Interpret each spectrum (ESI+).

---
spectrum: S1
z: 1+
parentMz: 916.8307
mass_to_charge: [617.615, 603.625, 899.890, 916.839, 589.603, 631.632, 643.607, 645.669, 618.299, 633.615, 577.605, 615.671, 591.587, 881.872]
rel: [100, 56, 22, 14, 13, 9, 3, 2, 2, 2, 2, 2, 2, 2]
Composition C58H110NO6+; not identified further. A better scan would help confirm this. Retention 71.6 min.

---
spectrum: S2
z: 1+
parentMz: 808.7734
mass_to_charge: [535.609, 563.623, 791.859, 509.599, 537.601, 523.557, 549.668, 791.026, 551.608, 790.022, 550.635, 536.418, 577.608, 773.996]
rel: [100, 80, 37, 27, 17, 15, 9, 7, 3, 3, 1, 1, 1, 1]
Tentative composition C51H102NO5+. A better scan would help confirm this. Retention 71.6 min.

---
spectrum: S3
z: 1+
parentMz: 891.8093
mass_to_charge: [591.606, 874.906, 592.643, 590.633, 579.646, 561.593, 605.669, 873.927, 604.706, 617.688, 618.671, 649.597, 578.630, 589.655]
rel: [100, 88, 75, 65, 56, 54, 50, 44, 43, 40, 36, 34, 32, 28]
Tentative composition C55H107N2O6+. This ion alone may not settle the call. Retention 71.1 min.

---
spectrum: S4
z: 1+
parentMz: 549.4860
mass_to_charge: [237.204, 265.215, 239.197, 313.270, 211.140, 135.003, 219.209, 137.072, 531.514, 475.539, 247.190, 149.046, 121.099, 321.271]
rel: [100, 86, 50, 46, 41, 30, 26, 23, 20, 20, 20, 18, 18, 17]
Composition C35H65O4+; not identified further. A better scan would help confirm this. Much of the strong signal is not assigned to this ion. Retention 71.7 min.

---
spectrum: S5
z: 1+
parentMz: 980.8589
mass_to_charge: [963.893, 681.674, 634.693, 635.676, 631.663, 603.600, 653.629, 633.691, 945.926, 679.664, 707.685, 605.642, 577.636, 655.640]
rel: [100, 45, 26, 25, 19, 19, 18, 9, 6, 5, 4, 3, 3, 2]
Composition C63H114NO6+; not identified further. A better scan would help confirm this. Retention 71.6 min.

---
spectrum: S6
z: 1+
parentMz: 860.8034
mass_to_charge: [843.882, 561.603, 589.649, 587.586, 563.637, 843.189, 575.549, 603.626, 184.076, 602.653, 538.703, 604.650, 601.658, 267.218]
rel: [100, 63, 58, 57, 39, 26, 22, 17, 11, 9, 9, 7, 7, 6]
Tentative composition C55H106NO5+. A better scan would help confirm this. Retention 71.8 min.

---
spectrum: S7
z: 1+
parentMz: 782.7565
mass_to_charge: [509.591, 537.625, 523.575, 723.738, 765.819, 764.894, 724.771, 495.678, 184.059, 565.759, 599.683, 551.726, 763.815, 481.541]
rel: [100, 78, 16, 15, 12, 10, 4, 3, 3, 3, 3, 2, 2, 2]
Composition C49H100NO5+; not identified further. A better scan would help confirm this. Retention 71.7 min.

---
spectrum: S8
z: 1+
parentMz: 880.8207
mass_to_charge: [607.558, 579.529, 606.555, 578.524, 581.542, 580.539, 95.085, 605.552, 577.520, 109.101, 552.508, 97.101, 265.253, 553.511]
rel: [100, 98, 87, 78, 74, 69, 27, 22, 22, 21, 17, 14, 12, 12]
Tentative composition C55H108NO6+. The selected precursor is its M+2 isotope peak. Retention 71.8 min.

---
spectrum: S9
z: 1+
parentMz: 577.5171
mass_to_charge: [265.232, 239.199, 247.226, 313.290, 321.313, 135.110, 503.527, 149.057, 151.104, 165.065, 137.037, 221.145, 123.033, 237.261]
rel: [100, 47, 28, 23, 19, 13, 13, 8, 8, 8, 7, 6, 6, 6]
Composition C37H69O4+; not identified further. A better scan would help confirm this. Retention 71.3 min.

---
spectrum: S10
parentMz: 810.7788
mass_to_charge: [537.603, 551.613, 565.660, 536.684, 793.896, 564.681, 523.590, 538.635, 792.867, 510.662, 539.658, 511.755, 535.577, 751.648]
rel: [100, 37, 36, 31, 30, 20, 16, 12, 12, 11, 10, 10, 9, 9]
Tentative composition C51H102NO5+. The selected precursor is its M+2 isotope peak. Retention 71.7 min.

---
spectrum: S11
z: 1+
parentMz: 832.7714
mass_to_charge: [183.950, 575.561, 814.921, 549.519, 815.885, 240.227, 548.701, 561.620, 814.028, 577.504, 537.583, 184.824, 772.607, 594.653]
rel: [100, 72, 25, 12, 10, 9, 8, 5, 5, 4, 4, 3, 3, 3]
Tentative composition C53H102NO5+. A better scan would help confirm this. Retention 71.6 min.

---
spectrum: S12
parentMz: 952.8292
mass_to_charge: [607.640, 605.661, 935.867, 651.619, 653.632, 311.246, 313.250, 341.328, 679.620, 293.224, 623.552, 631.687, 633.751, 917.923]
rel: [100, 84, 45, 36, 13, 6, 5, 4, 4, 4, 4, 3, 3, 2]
Tentative composition C61H110NO6+. (p = 0.79). Retention 71.6 min.

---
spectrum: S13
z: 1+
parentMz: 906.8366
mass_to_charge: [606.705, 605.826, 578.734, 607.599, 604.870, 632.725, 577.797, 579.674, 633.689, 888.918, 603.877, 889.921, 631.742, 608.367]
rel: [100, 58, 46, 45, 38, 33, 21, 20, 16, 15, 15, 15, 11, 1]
Composition C57H110NO6+; not identified further. The selected precursor is its M+2 isotope peak. Retention 71.8 min.

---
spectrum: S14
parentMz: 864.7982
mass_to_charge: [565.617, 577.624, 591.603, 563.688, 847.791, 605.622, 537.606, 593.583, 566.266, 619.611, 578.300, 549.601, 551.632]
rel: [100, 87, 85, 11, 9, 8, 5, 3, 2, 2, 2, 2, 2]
Tentative composition C54H106NO6+. A better scan would help confirm this. Retention 71.4 min.

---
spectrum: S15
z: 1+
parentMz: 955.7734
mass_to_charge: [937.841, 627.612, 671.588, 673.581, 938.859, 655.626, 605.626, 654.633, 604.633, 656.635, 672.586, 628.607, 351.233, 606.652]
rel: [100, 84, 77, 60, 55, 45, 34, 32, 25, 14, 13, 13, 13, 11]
Fragment formulas: 655.626 C41H83O5+, 605.626 C41H81O2+. Tentative composition C63H103O6+. Retention 71.0 min.

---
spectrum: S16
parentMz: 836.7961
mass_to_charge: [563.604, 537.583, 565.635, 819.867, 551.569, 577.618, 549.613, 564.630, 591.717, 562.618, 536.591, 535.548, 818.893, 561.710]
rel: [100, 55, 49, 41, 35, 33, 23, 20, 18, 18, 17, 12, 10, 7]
Tentative composition C53H104NO5+. The selected precursor is its M+2 isotope peak. Retention 71.8 min.

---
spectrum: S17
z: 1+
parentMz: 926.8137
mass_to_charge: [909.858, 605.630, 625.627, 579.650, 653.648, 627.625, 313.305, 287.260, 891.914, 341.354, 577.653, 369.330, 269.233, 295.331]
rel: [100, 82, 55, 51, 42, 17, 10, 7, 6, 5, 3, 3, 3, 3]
Tentative composition C59H108NO6+. Retention 71.2 min.

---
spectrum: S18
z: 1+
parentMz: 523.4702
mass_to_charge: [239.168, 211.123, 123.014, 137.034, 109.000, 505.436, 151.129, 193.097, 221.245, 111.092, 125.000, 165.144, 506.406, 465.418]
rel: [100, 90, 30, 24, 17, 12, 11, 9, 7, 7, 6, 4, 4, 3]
Composition C33H63O4+; not identified further. A better scan would help confirm this. Much of the strong signal is not assigned to this ion. Retention 71.7 min.

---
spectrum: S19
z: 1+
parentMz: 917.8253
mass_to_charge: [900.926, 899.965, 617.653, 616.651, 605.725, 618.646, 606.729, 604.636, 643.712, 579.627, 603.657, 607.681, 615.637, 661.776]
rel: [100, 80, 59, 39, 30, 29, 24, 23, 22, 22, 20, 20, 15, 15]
Tentative composition C57H109N2O6+. A better scan would help confirm this. Retention 71.1 min.

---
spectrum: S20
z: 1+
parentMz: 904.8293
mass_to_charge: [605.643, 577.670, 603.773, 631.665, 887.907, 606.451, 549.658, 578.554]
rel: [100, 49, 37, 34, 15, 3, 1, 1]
Tentative composition C57H110NO6+. A better scan would help confirm this. Retention 71.8 min.

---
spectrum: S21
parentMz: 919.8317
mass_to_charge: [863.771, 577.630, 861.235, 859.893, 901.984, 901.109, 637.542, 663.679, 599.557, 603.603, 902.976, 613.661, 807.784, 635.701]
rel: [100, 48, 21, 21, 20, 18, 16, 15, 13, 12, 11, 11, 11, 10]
Precursor loses C4H8 to 863.771. Tentative composition C57H109N2O6+. The selected precursor is its M+2 isotope peak. (p = 0.57). Retention 71.3 min.

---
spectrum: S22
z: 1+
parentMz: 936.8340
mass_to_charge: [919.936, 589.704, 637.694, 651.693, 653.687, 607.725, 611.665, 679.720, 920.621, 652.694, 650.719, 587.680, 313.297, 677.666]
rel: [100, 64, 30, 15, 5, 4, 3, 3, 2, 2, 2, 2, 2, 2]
Tentative composition C61H110NO5+. A better scan would help confirm this. Retention 71.7 min.

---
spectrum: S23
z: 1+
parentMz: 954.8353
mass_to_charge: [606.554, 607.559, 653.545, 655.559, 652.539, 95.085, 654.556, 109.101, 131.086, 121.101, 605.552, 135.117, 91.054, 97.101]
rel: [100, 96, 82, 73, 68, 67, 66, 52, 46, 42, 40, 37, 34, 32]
Tentative composition C61H110NO6+. The selected precursor is its M+2 isotope peak. (p = 0.84). Retention 71.3 min.

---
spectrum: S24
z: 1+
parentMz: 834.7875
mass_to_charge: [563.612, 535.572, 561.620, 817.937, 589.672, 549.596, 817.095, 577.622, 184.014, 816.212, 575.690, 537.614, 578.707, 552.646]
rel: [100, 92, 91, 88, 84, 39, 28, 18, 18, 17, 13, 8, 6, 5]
Tentative composition C53H104NO5+. (p = 0.78). Retention 71.7 min.

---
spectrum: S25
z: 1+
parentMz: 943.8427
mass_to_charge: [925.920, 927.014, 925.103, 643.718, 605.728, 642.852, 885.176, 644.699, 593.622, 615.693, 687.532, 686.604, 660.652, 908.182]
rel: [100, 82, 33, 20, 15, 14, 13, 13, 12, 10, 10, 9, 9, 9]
Tentative composition C59H111N2O6+. This ion alone may not settle the call. Much of the strong signal is not assigned to this ion. Retention 71.3 min.

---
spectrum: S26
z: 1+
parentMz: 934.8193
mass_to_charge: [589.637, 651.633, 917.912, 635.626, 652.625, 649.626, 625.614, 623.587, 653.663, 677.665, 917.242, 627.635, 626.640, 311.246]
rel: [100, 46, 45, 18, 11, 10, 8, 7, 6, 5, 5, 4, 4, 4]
Tentative composition C61H108NO5+. A better scan would help confirm this. Retention 71.4 min.

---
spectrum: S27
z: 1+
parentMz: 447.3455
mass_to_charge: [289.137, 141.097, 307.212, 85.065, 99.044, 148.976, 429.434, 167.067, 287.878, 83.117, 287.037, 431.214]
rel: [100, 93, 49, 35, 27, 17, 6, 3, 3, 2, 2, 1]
Low-mass fragments fit 99.044 C5H7O2+, 85.065 C5H9O+. Formula: undetermined. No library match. Retention 71.8 min.

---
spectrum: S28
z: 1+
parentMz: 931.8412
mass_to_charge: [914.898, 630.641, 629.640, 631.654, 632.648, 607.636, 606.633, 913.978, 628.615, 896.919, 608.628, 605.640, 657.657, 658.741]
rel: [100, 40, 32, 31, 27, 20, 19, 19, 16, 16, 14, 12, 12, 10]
Tentative composition C58H111N2O6+. This ion alone may not settle the call. Retention 71.6 min.

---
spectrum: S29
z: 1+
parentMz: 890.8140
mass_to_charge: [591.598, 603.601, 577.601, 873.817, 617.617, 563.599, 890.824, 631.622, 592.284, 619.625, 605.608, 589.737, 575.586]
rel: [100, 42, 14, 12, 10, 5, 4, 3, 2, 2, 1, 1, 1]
Tentative composition C56H108NO6+. A better scan would help confirm this. (p = 0.78). Retention 71.4 min.

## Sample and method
Organism or sample type: Homo sapiens
Acquired on: LTQ Orbitrap Velos
Study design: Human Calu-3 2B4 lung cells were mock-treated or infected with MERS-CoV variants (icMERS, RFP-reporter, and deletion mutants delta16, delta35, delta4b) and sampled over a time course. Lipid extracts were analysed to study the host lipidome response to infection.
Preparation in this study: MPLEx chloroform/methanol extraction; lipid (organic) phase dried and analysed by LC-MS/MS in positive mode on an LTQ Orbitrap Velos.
Time: 0 hours
Material: Calu-3 2B4 cells
Treatment: MERS-CoV delta4b mutant infection
Method: lipidomics, positive mode
Title: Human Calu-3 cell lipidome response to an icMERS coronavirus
